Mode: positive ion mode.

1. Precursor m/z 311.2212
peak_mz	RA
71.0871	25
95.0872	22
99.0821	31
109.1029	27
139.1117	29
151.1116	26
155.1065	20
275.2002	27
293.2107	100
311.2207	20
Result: Ion formula C18H31O4+; adduct and structure open. A better scan would help confirm this. (p = 0.98). It comes off at 4.9 min.
Annotated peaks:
- 139.1117: C9H15O+
- 151.1116: C10H15O+
- 155.1065: C9H15O2+
- 275.2002: C18H27O2+ (loss of 2 H2O)
- 293.2107: C18H29O3+ (loss of H2O)
- 311.2207: precursor

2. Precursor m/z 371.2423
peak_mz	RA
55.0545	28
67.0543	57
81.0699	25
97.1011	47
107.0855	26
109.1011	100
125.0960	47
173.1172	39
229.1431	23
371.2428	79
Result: Ion C20H35O6+, likely [M+H]+ of C20H34O6; structure open. A better scan would help confirm this. (p = 0.75). It comes off at 4.9 min.
Annotated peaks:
- 55.0545: C4H7+
- 67.0543: C5H7+
- 81.0699: C6H9+
- 97.1011: C7H13+
- 107.0855: C8H11+
- 109.1011: C8H13+
- 125.0960: C8H13O+
- 173.1172: C9H17O3+
- 229.1431: C12H21O4+
- 371.2428: precursor

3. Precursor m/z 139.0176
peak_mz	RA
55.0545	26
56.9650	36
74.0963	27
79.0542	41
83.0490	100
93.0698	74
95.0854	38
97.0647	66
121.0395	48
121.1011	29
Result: By mass alone: 55.0545 C4H7+. No confident formula. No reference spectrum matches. It comes off at 4.9 min.

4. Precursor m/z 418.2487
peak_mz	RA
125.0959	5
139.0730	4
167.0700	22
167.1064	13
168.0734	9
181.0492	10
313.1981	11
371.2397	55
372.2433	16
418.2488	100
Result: By mass alone: 125.0959 C8H13O+. No confident formula. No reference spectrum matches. It comes off at 4.8 min.

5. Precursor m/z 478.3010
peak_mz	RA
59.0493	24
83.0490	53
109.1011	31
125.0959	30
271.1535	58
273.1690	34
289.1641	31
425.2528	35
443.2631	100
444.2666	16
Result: Ion C23H44NO9+, likely [M+NH4]+ of C23H40O9; structure open. (p = 0.78). It comes off at 4.9 min.
Annotated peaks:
- 59.0493: C3H7O+
- 83.0490: C5H7O+
- 109.1011: C8H13+
- 125.0959: C8H13O+
- 271.1535: C14H23O5+
- 273.1690: C14H25O5+
- 289.1641: C14H25O6+
- 425.2528: C23H37O7+ (loss of 2 H2O + NH3)
- 443.2631: C23H39O8+ (loss of H2O + NH3)

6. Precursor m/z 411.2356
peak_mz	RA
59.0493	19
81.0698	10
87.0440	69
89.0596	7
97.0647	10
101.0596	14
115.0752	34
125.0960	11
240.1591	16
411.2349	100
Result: By mass alone: 125.0960 C8H13O+, 115.0752 C6H11O2+, 101.0596 C5H9O2+, 97.0647 C6H9O+, 89.0596 C4H9O2+, 87.0440 C4H7O2+, 81.0698 C6H9+, 59.0493 C3H7O+. No confident formula. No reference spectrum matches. It comes off at 5.0 min.

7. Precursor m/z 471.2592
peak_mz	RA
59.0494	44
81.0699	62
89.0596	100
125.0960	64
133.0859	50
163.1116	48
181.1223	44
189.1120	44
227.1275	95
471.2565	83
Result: Ion formula probably C24H39O9+. (p = 0.56). It comes off at 5.0 min.
Annotated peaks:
- 59.0494: C3H7O+
- 81.0699: C6H9+
- 89.0596: C4H9O2+
- 125.0960: C8H13O+
- 133.0859: C6H13O3+
- 163.1116: C11H15O+
- 181.1223: C11H17O2+
- 189.1120: C9H17O4+
- 227.1275: C12H19O4+
- 471.2565: precursor

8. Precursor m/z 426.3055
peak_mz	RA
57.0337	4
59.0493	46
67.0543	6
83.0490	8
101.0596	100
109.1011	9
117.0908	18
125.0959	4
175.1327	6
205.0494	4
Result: Ion C20H44NO8+, likely [M+NH4]+ of C20H40O8; structure open. (p = 0.86). It comes off at 4.9 min.
Possible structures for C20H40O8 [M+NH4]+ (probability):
- CC(=O)OCC(C)OCC(C)OCC(C)OCC(C)OCC(C)OCC(C)O (in silico), p=11%
- CC(=O)OC(C)COC(C)COC(C)COC(C)COC(C)COC(C)CO (in silico), p=3%
- not listed, p=86%
Annotated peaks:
- 59.0493: C3H7O+
- 67.0543: C5H7+
- 83.0490: C5H7O+
- 101.0596: C5H9O2+
- 109.1011: C8H13+
- 117.0908: C6H13O2+
- 125.0959: C8H13O+
- 175.1327: C9H19O3+

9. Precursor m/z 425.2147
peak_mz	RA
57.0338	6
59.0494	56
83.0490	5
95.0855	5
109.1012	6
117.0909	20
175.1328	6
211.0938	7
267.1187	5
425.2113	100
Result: By mass alone: 117.0909 C6H13O2+, 109.1012 C8H13+, 95.0855 C7H11+, 83.0490 C5H7O+, 59.0494 C3H7O+, 57.0338 C3H5O+. Tentative formulas, best first: C20H34NaO8+ 0.09. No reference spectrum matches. It comes off at 4.8 min.

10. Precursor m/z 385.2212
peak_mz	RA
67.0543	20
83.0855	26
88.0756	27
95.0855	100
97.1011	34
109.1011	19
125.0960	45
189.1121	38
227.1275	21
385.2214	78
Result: Ion formula probably C20H33O7+. This ion alone may not settle the call. (p = 0.81). It comes off at 4.8 min.
Annotated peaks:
- 67.0543: C5H7+
- 83.0855: C6H11+
- 95.0855: C7H11+
- 97.1011: C7H13+
- 109.1011: C8H13+
- 125.0960: C8H13O+
- 189.1121: C9H17O4+
- 227.1275: C12H19O4+
- 385.2214: precursor

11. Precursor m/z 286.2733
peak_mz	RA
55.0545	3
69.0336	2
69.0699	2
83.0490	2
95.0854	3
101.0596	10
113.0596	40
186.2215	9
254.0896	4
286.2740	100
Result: Ion C17H36NO2+, likely [M]+ of C17H36NO2; structure open. (p = 0.70). It comes off at 4.9 min.
Possible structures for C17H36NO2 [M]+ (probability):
- CCCCCCCCCC[N+](C)(C)CCCCC(=O)O (in silico), p=11%
- not listed, p=89%
Annotated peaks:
- 55.0545: C4H7+
- 69.0336: C4H5O+
- 69.0699: C5H9+
- 83.0490: C5H7O+
- 95.0854: C7H11+
- 101.0596: C5H9O2+
- 113.0596: C6H9O2+
- 186.2215: C12H28N+
- 286.2740: precursor

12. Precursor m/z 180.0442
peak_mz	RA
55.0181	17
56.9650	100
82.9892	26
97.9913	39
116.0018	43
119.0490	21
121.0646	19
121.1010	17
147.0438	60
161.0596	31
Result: By mass alone: 55.0181 C3H3O+. No confident formula. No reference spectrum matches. It comes off at 4.9 min.

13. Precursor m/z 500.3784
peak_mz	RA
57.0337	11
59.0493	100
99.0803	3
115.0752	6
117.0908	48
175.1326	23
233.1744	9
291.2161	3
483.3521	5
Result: [M+NH4]+ of C24H50O9, probably PPG (8), CC(O)COC(C)COC(C)COC(C)COC(C)COC(C)COC(C)COC(C)CO. (p = 0.72). It comes off at 4.9 min.
Possible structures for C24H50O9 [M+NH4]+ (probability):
- PPG (8), CC(O)COC(C)COC(C)COC(C)COC(C)COC(C)COC(C)COC(C)CO, p=72%
- CC(O)COC(C)COC(C)COC(C)COCC(C)OCC(C)OCC(C)OCC(C)O, p=6%
- not listed, p=22%
Annotated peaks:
- 57.0337: C3H5O+
- 59.0493: C3H7O+
- 115.0752: C6H11O2+
- 117.0908: C6H13O2+
- 175.1326: C9H19O3+
- 233.1744: C12H25O4+
- 483.3521: C24H51O9+ (loss of NH3)

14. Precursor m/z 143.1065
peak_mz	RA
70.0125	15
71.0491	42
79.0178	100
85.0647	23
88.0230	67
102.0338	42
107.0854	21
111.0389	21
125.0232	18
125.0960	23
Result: Ion C8H15O2+, likely [M+H]+ of C8H14O2; structure open. Much of the strong signal is not assigned to this ion. It comes off at 4.9 min.

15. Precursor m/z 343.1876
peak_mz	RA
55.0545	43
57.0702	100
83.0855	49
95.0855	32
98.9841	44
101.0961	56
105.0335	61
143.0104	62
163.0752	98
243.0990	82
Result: Tentatively bis(2-butoxyethyl) 2-hydroxyethyl phosphate, CCCCOCCOP(=O)(OCCO)OCCOCCCC or a related isomer (C14H31O7P, [M+H]+). (p = 0.52). It comes off at 5.0 min.
Possible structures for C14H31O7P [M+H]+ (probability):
- bis(2-butoxyethyl) 2-hydroxyethyl phosphate, CCCCOCCOP(=O)(OCCO)OCCOCCCC, p=22%
- CCCCOCCOCCOP(=O)(O)OCCOCCCC (in silico), p=5%
- not listed, p=73%
Annotated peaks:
- 55.0545: C4H7+
- 57.0702: C4H9+
- 83.0855: C6H11+
- 95.0855: C7H11+
- 98.9841: H4O4P+
- 101.0961: C6H13O+
- 105.0335: C7H5O+
- 143.0104: C2H8O5P+
- 163.0752: C10H11O2+
- 243.0990: C8H20O6P+

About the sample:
Source given for the study: built environment
Acquired on: Q Exactive
Preparation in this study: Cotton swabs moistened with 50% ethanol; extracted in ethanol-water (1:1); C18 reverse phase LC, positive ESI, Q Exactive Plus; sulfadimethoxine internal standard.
This injection: surface location: floor_addIfOfficeOrLab; material: linoleum surface swab; extract: 50% ethanol; setting: office building; method: C18 positive ESI Q Exactive Plus
Study: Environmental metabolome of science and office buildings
Tags: built environment
